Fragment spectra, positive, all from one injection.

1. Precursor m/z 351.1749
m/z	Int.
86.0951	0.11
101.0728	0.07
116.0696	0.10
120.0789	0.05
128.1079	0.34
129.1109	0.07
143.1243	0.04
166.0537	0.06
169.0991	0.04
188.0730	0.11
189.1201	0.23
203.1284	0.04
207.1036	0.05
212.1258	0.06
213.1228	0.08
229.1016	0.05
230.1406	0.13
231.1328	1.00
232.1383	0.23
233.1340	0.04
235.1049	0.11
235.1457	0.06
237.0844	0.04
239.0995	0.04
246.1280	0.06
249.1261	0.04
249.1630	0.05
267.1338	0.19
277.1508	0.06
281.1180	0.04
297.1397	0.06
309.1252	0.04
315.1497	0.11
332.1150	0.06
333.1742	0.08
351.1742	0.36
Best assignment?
Tentative composition C14H27N2O8+. This spectrum alone may not be enough to confirm it. Estimated probability 0.50. Observed at 1.1 min.
Annotated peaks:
m/z 86.0951 C5H12N+
m/z 116.0696 C5H10NO2+
m/z 120.0789 C8H10N+
m/z 128.1079 C7H14NO+
m/z 169.0991 C13H13+
m/z 203.1284 C10H19O4+
m/z 207.1036 C12H15O3+
m/z 212.1258 C11H18NO3+
m/z 213.1228 C10H17N2O3+
m/z 229.1016 C6H17N2O7+
m/z 230.1406 C11H20NO4+
m/z 231.1328 C10H19N2O4+
m/z 235.1457 C13H19N2O2+
m/z 267.1338 C13H19N2O4+ (CH8O4 lost)
m/z 309.1252 C11H21N2O8+ (C3H6 lost)
m/z 351.1742 C14H27N2O8+ precursor

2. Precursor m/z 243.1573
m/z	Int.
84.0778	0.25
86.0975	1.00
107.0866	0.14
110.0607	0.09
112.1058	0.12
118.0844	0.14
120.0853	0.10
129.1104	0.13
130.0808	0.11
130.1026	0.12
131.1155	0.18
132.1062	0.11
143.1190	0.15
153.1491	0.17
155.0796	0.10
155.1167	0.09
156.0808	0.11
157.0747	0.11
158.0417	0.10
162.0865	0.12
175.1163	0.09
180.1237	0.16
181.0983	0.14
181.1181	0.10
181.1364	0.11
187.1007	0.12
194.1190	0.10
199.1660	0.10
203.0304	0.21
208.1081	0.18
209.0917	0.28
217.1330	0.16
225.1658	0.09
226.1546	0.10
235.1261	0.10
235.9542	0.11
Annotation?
Precursor loses CO2 to 199.1660. By mass alone: 107.0866 C8H11+, 86.0975 C5H12N+. Formula: undetermined. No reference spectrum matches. Observed at 1.2 min.

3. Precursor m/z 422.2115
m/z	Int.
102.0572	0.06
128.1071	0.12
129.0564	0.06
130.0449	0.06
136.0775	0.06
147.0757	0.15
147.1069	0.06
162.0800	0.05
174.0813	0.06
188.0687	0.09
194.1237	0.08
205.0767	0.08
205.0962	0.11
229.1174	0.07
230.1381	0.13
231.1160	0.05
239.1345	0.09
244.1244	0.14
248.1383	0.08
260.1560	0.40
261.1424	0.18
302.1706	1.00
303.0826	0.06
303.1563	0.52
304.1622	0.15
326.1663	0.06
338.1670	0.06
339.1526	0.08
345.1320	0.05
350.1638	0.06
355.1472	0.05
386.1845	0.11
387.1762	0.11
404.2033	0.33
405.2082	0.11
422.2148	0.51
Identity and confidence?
Precursor loses H2O to 404.2033, H2O + NH3 to 387.1762, C6H10O5 to 260.1560. Formula: undetermined. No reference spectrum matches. Observed at 1.2 min.

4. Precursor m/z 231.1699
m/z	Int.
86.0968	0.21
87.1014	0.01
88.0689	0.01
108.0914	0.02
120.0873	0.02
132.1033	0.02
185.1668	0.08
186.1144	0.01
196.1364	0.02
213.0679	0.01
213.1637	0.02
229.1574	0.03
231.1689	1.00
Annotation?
Likely formula C11H22N2O3 ([M+H]+, ion C11H23N2O3+). Class: Carboxylic acids and derivatives. This scan alone may not settle the call. Estimated probability 0.73. Observed at 2.4 min.
Annotated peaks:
m/z 86.0968 C5H12N+
m/z 132.1033 C6H14NO2+ (C5H9NO lost)
m/z 186.1144 C9H16NO3+ (C2H7N lost)
m/z 231.1689 C11H23N2O3+ precursor

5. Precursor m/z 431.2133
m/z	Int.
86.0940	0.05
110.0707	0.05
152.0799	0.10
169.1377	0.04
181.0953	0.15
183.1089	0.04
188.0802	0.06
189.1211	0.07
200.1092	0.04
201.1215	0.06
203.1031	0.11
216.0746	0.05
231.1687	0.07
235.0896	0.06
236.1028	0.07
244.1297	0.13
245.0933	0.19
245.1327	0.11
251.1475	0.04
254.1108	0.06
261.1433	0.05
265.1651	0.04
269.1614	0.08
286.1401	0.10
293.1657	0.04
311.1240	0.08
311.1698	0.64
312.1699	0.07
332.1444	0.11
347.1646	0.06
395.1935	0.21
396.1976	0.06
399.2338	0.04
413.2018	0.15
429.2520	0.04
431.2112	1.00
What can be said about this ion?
Precursor loses H2O to 413.2018, 2 H2O to 395.1935, C6H10O5 to 269.1614. Candidate ion formulas, none certain: C21H32N2NaO6+ (100% of fragment height). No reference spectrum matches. Observed at 0.8 min.

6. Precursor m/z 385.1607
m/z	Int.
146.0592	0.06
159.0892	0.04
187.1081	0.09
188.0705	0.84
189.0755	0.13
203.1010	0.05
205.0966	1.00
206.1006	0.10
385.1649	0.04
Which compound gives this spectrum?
Tentative composition C17H25N2O8+. Another ion of the same compound would help confirm this. Estimated probability 0.58. Observed at 1.1 min.
Annotated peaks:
m/z 146.0592 C9H8NO+
m/z 187.1081 C8H15N2O3+
m/z 188.0705 C11H10NO2+
m/z 203.1010 C8H15N2O4+
m/z 205.0966 C11H13N2O2+

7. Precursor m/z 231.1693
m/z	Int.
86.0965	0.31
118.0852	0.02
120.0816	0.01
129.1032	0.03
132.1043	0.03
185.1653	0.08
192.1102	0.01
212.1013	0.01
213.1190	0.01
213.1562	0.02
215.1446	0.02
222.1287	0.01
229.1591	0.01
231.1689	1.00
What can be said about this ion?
Precursor loses CH2O2 to 185.1653. Candidate ion formulas, none certain: C11H23N2O3+ (43% of fragment height). Top candidate: [M+H]+ of C11H22N2O3. Under C11H23N2O3+: peaks explained: 185.1653 C10H21N2O+, 129.1032 C6H13N2O+, 118.0852 C5H12NO2+, 86.0965 C5H12N+. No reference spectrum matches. Observed at 1.8 min.

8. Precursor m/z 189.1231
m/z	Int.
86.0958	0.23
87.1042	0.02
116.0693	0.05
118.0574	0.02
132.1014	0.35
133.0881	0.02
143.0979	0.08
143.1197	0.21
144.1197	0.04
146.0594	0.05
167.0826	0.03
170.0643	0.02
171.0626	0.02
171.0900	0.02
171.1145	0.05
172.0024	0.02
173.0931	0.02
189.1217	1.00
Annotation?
Likely Gly-Leu, CC(C)CC(NC(=O)CN)C(=O)O or a close isomer (C8H16N2O3, [M+H]+). Class: Carboxylic acids and derivatives. This scan alone may not settle the call. Estimated probability 0.76. Observed at 0.9 min.
Annotated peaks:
m/z 86.0958 C5H12N+
m/z 116.0693 C5H10NO2+ (C3H7NO lost)
m/z 132.1014 C6H14NO2+ (C2H3NO lost)
m/z 171.1145 C8H15N2O2+ (H2O lost)
m/z 173.0931 C7H13N2O3+ (CH4 lost)
m/z 189.1217 C8H17N2O3+ precursor
Structure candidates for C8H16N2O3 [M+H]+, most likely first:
Gly-Leu, CC(C)CC(NC(=O)CN)C(=O)O, p=0.76
Gly-Ile, CCC(C)C(NC(=O)CN)C(=O)O, p=0.03
none of these, p=0.21

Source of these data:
Mass spectrometer: maXis
Preparation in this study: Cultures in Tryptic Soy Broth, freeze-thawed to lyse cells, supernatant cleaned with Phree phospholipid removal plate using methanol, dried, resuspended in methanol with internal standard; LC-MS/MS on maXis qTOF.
Run type: medium control
Extract: methanol
Medium: Tryptic Soy Broth
Setting: healthy human skin isolate
Material: bacterial culture supernatant extract
Project: Staphylococcus healthy skin isolates
